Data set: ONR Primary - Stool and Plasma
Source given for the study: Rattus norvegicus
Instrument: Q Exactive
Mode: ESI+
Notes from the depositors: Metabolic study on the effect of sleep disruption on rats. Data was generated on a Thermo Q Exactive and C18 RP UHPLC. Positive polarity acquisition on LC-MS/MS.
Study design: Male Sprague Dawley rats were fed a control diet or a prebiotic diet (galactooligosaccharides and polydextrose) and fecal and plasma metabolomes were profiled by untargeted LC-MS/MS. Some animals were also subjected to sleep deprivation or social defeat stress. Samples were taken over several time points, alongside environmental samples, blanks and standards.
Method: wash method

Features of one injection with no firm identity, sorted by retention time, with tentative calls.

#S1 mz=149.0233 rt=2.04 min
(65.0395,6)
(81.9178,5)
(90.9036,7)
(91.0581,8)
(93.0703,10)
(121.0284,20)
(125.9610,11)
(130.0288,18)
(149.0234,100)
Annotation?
The ion is C8H5O3+.

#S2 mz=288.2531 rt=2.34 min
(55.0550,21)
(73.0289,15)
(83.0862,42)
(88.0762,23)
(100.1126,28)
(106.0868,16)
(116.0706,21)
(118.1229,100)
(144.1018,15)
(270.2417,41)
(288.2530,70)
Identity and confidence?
Likely formula C16H33NO3 ([M+H]+, ion C16H34NO3+). (p = 0.74).
Fragment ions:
- m/z 288.2530 C16H34NO3+ (precursor)
- m/z 144.1018 C7H14NO2+
- m/z 118.1229 C6H16NO+
- m/z 116.0706 C5H10NO2+
- m/z 106.0868 C4H12NO2+
- m/z 100.1126 C6H14N+
- m/z 88.0762 C4H10NO+
- m/z 83.0862 C6H11+
- m/z 73.0289 C3H5O2+
- m/z 55.0550 C4H7+

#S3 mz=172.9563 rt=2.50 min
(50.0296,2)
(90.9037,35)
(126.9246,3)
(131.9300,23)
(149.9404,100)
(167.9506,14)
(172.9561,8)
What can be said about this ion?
Reads as inorganic or metal-containing ion. (p = 0.80)

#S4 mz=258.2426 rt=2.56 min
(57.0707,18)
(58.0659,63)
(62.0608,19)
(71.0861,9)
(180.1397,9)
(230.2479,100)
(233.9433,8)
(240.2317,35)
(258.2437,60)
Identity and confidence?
Likely formula C15H31NO2 ([M+H]+, ion C15H32NO2+). (p = 0.89).
Chance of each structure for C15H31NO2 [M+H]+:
- CCCCCCCCCCCCN(C=O)CCO (in silico) (0.20)
- other (0.80)
Fragment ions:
- m/z 258.2437 C15H32NO2+ (precursor)
- m/z 240.2317 C15H30NO+ loss of H2O
- m/z 230.2479 C14H32NO+ loss of CO
- m/z 71.0861 C5H11+
- m/z 62.0608 C2H8NO+
- m/z 58.0659 C3H8N+
- m/z 57.0707 C4H9+

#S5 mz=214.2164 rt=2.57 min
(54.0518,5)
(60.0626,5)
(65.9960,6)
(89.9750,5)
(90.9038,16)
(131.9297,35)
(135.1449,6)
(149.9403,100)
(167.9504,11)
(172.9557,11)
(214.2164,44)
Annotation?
Reads as inorganic or metal-containing ion. (p = 0.80)

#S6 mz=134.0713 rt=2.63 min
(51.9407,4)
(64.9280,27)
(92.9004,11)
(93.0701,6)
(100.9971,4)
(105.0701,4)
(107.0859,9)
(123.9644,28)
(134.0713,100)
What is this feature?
Ion formula probably C7H8N3+. A better scan would help confirm this.

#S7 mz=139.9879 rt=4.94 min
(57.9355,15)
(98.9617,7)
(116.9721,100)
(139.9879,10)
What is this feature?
Reads as inorganic or metal-containing ion. (p = 0.80)

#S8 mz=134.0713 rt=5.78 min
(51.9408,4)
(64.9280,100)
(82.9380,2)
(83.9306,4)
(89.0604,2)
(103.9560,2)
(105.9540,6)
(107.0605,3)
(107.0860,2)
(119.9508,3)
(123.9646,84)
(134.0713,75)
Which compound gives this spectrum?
The ion is C7H8N3+. Some main peaks are unassigned, so the spectrum may be mixed.

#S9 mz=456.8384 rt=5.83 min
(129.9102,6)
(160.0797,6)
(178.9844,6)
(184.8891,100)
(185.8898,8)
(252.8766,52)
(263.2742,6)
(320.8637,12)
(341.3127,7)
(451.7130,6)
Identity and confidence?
Reads as inorganic or metal-containing ion. (p = 0.80)

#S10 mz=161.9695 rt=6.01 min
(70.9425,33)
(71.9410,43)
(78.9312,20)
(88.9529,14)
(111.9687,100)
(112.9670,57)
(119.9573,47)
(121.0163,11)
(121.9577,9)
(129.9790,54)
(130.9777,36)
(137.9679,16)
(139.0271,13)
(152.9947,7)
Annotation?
Reads as inorganic or metal-containing ion. (p = 0.80)

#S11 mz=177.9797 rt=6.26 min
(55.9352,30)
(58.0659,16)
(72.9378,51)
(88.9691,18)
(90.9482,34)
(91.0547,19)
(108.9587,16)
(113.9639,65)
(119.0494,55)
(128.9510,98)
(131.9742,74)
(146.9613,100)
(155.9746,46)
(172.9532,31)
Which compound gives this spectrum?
Reads as inorganic or metal-containing ion. (p = 0.80)

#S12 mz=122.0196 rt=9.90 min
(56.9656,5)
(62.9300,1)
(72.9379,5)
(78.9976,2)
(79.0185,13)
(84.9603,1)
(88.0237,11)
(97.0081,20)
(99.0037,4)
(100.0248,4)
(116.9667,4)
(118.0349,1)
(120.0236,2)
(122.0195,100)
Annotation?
No confident match or formula.

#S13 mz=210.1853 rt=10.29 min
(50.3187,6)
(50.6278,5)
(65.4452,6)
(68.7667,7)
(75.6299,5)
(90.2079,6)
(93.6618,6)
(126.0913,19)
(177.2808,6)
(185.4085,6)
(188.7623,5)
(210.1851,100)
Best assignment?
The ion is C13H24NO+. A better scan would help confirm this.

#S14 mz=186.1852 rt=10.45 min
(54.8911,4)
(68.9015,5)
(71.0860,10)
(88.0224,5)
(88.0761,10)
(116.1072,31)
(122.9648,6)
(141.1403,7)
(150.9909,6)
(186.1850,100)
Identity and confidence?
Likely formula C11H23NO ([M+H]+, ion C11H24NO+). A better scan would help confirm this. (p = 0.92).
Chance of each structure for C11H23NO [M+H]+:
- CCC(C)CNC(=O)C(C)C(C)C (in silico) (0.13)
- 3-methyl-N-(2-methylbutyl)pentanamide, CCC(C)CNC(=O)CC(C)CC (0.08)
- N-[(2S)-2-methylbutyl]hexanamide, CCCCCC(=O)NCC(C)CC (0.04)
- N-pentylhexanamide, CCCCCNC(=O)CCCCC (0.03)
- other (0.72)
Fragment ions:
- m/z 186.1850 C11H24NO+ (precursor)
- m/z 116.1072 C6H14NO+ loss of C5H10
- m/z 88.0761 C4H10NO+ loss of C7H14
- m/z 71.0860 C5H11+

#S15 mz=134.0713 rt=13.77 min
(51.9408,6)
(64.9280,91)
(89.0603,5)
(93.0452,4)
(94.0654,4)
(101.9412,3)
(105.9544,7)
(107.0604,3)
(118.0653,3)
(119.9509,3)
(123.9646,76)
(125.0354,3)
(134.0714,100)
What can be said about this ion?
The ion is C7H8N3+. Some main peaks are unassigned, so the spectrum may be mixed.

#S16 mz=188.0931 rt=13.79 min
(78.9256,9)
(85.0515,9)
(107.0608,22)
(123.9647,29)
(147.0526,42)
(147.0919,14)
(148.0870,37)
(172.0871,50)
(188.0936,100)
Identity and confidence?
No confident match or formula.

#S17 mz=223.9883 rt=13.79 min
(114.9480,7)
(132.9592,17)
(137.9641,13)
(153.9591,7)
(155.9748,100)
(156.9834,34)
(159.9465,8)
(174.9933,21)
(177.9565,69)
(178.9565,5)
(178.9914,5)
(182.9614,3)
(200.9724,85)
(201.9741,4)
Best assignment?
Reads as inorganic or metal-containing ion. (p = 0.80)

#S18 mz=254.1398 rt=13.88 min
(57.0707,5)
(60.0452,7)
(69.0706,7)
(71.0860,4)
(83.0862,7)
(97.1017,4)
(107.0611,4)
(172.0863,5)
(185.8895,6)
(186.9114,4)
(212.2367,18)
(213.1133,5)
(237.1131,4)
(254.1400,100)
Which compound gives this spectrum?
Neutral losses: NH3 to 237.1131.

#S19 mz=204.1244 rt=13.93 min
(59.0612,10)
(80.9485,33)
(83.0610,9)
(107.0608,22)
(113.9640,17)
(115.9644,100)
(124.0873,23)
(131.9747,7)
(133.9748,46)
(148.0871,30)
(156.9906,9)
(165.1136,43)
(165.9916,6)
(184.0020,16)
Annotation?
Not annotated.

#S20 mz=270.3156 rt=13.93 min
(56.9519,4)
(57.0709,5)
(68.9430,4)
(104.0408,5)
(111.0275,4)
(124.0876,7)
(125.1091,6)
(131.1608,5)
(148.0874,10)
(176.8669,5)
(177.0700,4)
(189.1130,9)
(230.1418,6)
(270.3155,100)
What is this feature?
Ion formula probably C18H40N+.

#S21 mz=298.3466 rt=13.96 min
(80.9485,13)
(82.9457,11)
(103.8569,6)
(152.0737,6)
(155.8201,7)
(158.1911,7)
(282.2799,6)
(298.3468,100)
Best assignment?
The ion is C20H44N+.

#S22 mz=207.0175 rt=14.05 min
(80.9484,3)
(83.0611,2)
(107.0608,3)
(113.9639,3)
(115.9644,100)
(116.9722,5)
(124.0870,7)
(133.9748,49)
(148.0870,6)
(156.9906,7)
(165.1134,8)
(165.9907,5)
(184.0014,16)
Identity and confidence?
Unassigned.

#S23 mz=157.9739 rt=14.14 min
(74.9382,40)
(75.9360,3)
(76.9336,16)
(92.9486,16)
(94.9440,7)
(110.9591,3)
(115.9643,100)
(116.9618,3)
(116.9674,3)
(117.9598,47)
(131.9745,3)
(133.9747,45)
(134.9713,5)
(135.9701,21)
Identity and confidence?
Reads as inorganic or metal-containing ion. (p = 0.80)

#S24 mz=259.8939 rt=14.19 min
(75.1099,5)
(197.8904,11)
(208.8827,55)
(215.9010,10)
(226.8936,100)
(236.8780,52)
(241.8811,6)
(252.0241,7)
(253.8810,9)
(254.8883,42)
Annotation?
Reads as inorganic or metal-containing ion. (p = 0.80)
